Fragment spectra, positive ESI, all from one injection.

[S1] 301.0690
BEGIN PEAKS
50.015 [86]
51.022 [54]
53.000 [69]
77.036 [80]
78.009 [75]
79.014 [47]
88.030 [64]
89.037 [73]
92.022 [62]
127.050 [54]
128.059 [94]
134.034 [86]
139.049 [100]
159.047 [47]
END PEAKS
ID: The ion is C16H13O6+. A better scan would help confirm this. Much of the strong signal is not assigned to this ion. Retention 1.4 min.

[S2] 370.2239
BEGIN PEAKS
65.038 [78] = C5H5+
92.049 [100]
93.056 [47] = C3H9O3+
117.057 [84]
118.061 [45]
130.064 [93]
131.069 [53] = C6H11O3+
143.069 [31] = C7H11O3+
180.083 [34]
206.081 [39]
207.086 [37] = C8H15O6+
219.091 [31]
221.103 [72] = C9H17O6+
237.100 [30]
END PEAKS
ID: Ion formula probably C19H32NO6+. This spectrum alone may not be enough to confirm it. Retention 1.5 min.

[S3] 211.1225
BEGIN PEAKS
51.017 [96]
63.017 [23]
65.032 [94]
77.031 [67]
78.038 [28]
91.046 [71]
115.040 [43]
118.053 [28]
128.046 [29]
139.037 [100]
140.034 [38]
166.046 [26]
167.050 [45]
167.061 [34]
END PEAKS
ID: Ion formula probably C14H15N2+. A better scan would help confirm this. Much of the strong signal is not assigned to this ion. Retention 1.9 min.

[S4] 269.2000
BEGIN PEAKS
53.039 [11] = C4H5+
65.037 [18] = C5H5+
66.043 [10]
77.037 [12] = C6H5+ phenyl
80.048 [90] = C5H6N+
81.052 [11]
93.056 [23]
106.048 [7]
107.060 [100] = C6H7N2+
128.059 [9]
166.063 [13]
167.073 [24]
168.074 [7]
169.081 [8]
END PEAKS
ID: [M+H]+ of C18H24N2, probably 6PPD, CC(C)CC(C)Nc1ccc(Nc2ccccc2)cc1. Class: Organonitrogen compounds. Retention 1.9 min.
Possible structures for C18H24N2 [M+H]+ (probability): 6PPD, CC(C)CC(C)Nc1ccc(Nc2ccccc2)cc1: 0.88 | 4-N-hexan-2-yl-1-N-phenylbenzene-1,4-diamine, CCCCC(C)Nc1ccc(Nc2ccccc2)cc1: 0.04 | not listed: 0.08

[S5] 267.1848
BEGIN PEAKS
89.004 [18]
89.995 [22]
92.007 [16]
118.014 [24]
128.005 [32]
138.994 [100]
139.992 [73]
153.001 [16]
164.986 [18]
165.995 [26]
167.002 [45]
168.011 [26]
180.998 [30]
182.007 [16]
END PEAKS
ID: Ion formula probably C18H23N2+. A better scan would help confirm this. Much of the strong signal is not assigned to this ion. Retention 1.8 min.

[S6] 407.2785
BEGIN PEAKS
55.053 [77] = C4H7+
67.054 [69] = C5H7+
79.054 [50] = C6H7+
81.068 [37] = C6H9+
91.053 [100] = C7H7+
93.069 [71] = C7H9+
94.070 [39]
105.068 [34] = C8H9+
107.085 [35] = C8H11+
119.085 [29] = C9H11+
130.075 [27]
143.084 [31] = C11H11+
145.098 [33]
181.100 [26] = C14H13+
END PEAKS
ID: Likely formula C24H38O5 ([M+H]+, ion C24H39O5+). Class: Steroids and steroid derivatives. Retention 1.9 min.
Possible structures for C24H38O5 [M+H]+ (probability): Alfaprostol, COC(=O)CCCC=CCC1C(O)CC(O)C1C#CC(O)CCC1CCCCC1: 0.06 | 3alpha,6beta,7beta-Trihydroxy-5beta-chol-22-en-24-oic Acid, CC(C=CC(=O)O)C1CCC2C3C(O)C(O)C4CC(O)CCC4(C)C3CCC12C: 0.04 | not listed: 0.90

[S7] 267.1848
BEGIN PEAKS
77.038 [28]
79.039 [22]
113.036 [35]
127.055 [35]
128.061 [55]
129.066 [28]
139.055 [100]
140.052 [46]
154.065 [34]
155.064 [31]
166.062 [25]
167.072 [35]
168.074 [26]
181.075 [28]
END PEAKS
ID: Probably not a sample metabolite as such: calcium adduct ion, CaC14H29NO+. Retention 1.8 min.

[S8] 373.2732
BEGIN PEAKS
55.054 [88] = C4H7+
67.054 [79] = C5H7+
77.037 [64] = C6H5+
79.054 [64] = C6H7+
81.069 [53] = C6H9+
91.052 [100] = C7H7+
93.067 [27]
105.069 [43] = C8H9+
117.068 [28] = C9H9+
119.086 [27] = C9H11+
128.062 [52]
131.084 [56] = C10H11+
142.075 [22]
143.083 [28] = C11H11+
END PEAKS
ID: Likely formula C24H36O3 ([M+H]+, ion C24H37O3+). Class: Steroids and steroid derivatives. Retention 1.9 min.

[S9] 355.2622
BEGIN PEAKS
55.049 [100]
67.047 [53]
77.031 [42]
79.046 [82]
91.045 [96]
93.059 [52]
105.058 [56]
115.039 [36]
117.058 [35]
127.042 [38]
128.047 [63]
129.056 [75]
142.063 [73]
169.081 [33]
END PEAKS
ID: The ion is C24H35O2+. This ion alone may not settle the call. Much of the strong signal is not assigned to this ion. Retention 1.9 min.

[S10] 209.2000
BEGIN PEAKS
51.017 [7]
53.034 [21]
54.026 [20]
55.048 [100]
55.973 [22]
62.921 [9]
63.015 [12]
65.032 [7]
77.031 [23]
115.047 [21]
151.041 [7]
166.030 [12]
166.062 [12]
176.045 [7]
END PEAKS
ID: Ion formula probably C13H25N2+. A better scan would help confirm this. Much of the strong signal is not assigned to this ion. Retention 1.6 min.

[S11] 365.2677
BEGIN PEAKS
55.054 [53] = C4H7+
67.054 [85] = C5H7+
69.069 [38] = C5H9+
77.037 [53] = C6H5+
79.053 [57] = C6H7+
81.069 [83] = C6H9+
91.052 [100]
105.068 [92]
115.054 [38] = C9H7+
117.070 [38] = C9H9+
128.061 [34]
129.070 [31] = C10H9+
141.066 [67]
143.081 [31]
END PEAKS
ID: Likely formula C22H36O4 ([M+H]+, ion C22H37O4+). Retention 1.6 min.

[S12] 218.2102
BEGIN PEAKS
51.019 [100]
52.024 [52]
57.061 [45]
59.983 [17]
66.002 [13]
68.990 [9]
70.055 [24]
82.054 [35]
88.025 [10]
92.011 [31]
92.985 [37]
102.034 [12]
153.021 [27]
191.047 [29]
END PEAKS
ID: Ion formula probably C12H28NO2+. A better scan would help confirm this. Much of the strong signal is not assigned to this ion. Retention 1.4 min.

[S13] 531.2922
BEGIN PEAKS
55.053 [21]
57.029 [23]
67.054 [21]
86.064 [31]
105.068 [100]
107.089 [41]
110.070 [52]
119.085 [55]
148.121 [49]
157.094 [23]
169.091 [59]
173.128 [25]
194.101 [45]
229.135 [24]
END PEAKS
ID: Fragments with one fitting formula: 119.085 C9H11+, 55.053 C4H7+. Retention 1.7 min.

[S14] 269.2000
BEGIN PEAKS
51.022 [13] = C4H3+
65.039 [24] = C5H5+
66.046 [15]
77.038 [12] = C6H5+ phenyl
80.048 [100] = C5H6N+
93.057 [37]
107.060 [98] = C6H7N2+
108.065 [12]
118.064 [16] = C8H8N+
139.049 [17]
166.064 [18]
167.069 [18]
168.076 [26]
181.071 [10]
END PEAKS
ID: [M+H]+ of C18H24N2, probably 6PPD, CC(C)CC(C)Nc1ccc(Nc2ccccc2)cc1. Class: Organonitrogen compounds. Retention 1.9 min.
Possible structures for C18H24N2 [M+H]+ (probability): 6PPD, CC(C)CC(C)Nc1ccc(Nc2ccccc2)cc1: 0.86 | 4-N-hexan-2-yl-1-N-phenylbenzene-1,4-diamine, CCCCC(C)Nc1ccc(Nc2ccccc2)cc1: 0.04 | not listed: 0.10

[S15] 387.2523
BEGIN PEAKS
55.054 [91] = C4H7+
67.054 [73] = C5H7+
77.037 [45] = C6H5+
79.053 [64] = C6H7+
81.068 [60] = C6H9+
91.054 [100] = C7H7+
93.068 [46]
105.070 [98] = C8H9+
128.060 [34]
129.068 [31] = C10H9+
131.084 [32] = C10H11+
141.069 [33] = C11H9+
143.083 [33]
155.086 [58] = C12H11+
END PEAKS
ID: [M+H]+ of C24H34O4; best candidate, uncertain: Medroxyprogesterone acetate, CC(=O)OC1(C(C)=O)CCC2C3CC(C)=C4CC(=O)CCC4(C)C3CCC21C. Retention 1.8 min.
Possible structures for C24H34O4 [M+H]+ (probability): Medroxyprogesterone acetate, CC(=O)OC1(C(C)=O)CCC2C3CC(C)=C4CC(=O)CCC4(C)C3CCC21C: 0.60 | not listed: 0.40

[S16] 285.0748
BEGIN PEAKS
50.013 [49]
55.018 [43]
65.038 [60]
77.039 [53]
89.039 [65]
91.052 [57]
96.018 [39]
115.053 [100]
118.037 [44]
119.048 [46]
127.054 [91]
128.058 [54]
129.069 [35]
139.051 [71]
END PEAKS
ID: Likely formula C16H12O5 ([M+H]+, ion C16H13O5+). Retention 1.6 min.

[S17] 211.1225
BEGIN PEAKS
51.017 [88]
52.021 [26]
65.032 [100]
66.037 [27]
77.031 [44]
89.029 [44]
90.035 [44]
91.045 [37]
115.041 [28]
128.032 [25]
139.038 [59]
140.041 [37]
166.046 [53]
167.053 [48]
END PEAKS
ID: Ion formula probably C14H15N2+. A better scan would help confirm this. Much of the strong signal is not assigned to this ion. Retention 1.9 min.

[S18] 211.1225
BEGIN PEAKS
51.022 [100] = C4H3+
52.026 [16]
65.037 [77] = C5H5+
77.037 [88] = C6H5+
78.040 [26]
89.037 [17]
90.044 [23]
91.053 [58] = C7H7+
115.053 [26] = C9H7+ (loss of C5H8N2)
116.056 [16]
128.061 [25]
139.053 [41] = C11H7+ (loss of C3H8N2)
140.054 [24]
166.068 [42]
END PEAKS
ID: Likely formula C14H14N2 ([M+H]+, ion C14H15N2+). Retention 1.9 min.
Possible structures for C14H14N2 [M+H]+ (probability): N,N-diphenylaziridin-1-amine, c1ccc(N(c2ccccc2)N2CC2)cc1: 0.07 | 2-ethenyl-1,1-diphenylhydrazine, C=CNN(c1ccccc1)c1ccccc1: 0.05 | not listed: 0.88

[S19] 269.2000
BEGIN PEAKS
53.037 [13]
65.036 [13]
77.036 [16]
79.044 [9]
80.049 [100] = C5H6N+
81.055 [10]
93.057 [28]
107.059 [93] = C6H7N2+
139.050 [9]
156.082 [11] = C11H10N+
166.064 [14]
167.070 [15]
168.073 [8]
182.084 [9]
END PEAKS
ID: Likely formula C18H24N2 ([M+H]+, ion C18H25N2+). A better scan would help confirm this. Retention 1.9 min.
Possible structures for C18H24N2 [M+H]+ (probability): 6PPD, CC(C)CC(C)Nc1ccc(Nc2ccccc2)cc1: 0.22 | 4-N-hexan-2-yl-1-N-phenylbenzene-1,4-diamine, CCCCC(C)Nc1ccc(Nc2ccccc2)cc1: 0.11 | not listed: 0.67

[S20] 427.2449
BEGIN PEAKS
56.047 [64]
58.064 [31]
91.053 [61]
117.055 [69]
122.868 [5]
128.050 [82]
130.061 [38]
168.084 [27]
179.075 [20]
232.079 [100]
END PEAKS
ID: The ion is C24H36NaO5+. This ion alone may not settle the call. Much of the strong signal is not assigned to this ion. Retention 1.8 min.

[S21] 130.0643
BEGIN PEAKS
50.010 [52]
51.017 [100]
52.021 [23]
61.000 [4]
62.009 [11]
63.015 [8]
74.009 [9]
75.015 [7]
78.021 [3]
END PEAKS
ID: Ion formula probably C9H8N+. Much of the strong signal is not assigned to this ion. Retention 1.5 min.

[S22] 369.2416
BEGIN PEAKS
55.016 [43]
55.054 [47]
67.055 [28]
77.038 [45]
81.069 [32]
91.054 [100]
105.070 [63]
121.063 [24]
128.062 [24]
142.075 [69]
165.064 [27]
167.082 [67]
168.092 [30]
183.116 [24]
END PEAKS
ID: Fragments with one fitting formula: 105.070 C8H9+, 67.055 C5H7+, 55.054 C4H7+, 55.016 C3H3O+. Retention 1.9 min.

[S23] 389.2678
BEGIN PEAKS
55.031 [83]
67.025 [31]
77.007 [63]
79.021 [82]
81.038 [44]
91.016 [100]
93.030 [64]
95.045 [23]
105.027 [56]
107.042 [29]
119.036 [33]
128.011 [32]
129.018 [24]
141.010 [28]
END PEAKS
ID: Ion formula probably C24H37O4+. A better scan would help confirm this. Much of the strong signal is not assigned to this ion. Retention 1.7 min.

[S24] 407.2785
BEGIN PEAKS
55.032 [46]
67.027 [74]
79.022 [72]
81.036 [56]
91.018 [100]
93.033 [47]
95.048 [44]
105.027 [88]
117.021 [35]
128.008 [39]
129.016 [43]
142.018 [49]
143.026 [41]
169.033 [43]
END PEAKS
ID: The ion is C24H39O5+. A better scan would help confirm this. Much of the strong signal is not assigned to this ion. Retention 1.8 min.

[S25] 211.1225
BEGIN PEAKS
51.022 [56] = C4H3+
63.021 [24] = C5H3+
65.038 [44] = C5H5+
75.021 [27]
77.038 [100] = C6H5+
90.045 [14]
91.053 [80] = C7H7+
115.052 [16] = C9H7+ (loss of C5H8N2)
118.061 [16]
139.051 [30]
140.047 [48] = C10H6N+ (loss of C4H9N)
154.061 [14]
166.061 [49]
167.067 [13]
END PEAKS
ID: Likely formula C14H14N2 ([M+H]+, ion C14H15N2+). Retention 1.9 min.
Possible structures for C14H14N2 [M+H]+ (probability): N,N-diphenylaziridin-1-amine, c1ccc(N(c2ccccc2)N2CC2)cc1: 0.07 | 2-ethenyl-1,1-diphenylhydrazine, C=CNN(c1ccccc1)c1ccccc1: 0.05 | not listed: 0.88

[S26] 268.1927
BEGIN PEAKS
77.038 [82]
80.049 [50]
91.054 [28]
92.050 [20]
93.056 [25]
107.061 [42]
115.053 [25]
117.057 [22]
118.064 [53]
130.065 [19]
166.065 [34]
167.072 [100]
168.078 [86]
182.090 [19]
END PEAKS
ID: Fragments with one fitting formula: 92.050 C6H6N+, 91.054 C7H7+. Possible markers: 91.054 (benzyl or tropylium). Retention 1.9 min.

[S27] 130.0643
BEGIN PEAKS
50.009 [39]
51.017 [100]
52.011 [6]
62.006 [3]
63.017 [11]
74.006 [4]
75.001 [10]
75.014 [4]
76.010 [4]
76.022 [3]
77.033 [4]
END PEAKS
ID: Ion formula probably C9H8N+. Much of the strong signal is not assigned to this ion. Retention 1.5 min.

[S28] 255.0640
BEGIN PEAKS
53.040 [35] = C4H5+
65.039 [100] = C5H5+
67.042 [24]
68.996 [41] = C3HO2+
77.038 [33] = C6H5+
81.031 [38]
82.035 [13]
91.053 [51] = C7H7+
114.044 [16]
118.041 [29]
131.048 [27] = C9H7O+
139.057 [14]
152.057 [34]
165.071 [13]
END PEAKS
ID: Likely formula C15H10O4 ([M+H]+, ion C15H11O4+). Retention 1.5 min.
Possible structures for C15H10O4 [M+H]+ (probability): Daidzein, O=c1c(-c2ccc(O)cc2)coc2cc(O)ccc12: 0.26 | not listed: 0.74

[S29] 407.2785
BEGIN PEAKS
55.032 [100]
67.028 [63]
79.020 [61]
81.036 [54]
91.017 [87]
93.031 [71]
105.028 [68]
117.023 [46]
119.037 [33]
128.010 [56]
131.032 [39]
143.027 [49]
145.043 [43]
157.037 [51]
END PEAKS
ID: The ion is C24H39O5+. A better scan would help confirm this. Much of the strong signal is not assigned to this ion. Retention 1.8 min.

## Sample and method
Source: Antarctic bacteria
Mass spectrometer: Agilent QTOF
Preparation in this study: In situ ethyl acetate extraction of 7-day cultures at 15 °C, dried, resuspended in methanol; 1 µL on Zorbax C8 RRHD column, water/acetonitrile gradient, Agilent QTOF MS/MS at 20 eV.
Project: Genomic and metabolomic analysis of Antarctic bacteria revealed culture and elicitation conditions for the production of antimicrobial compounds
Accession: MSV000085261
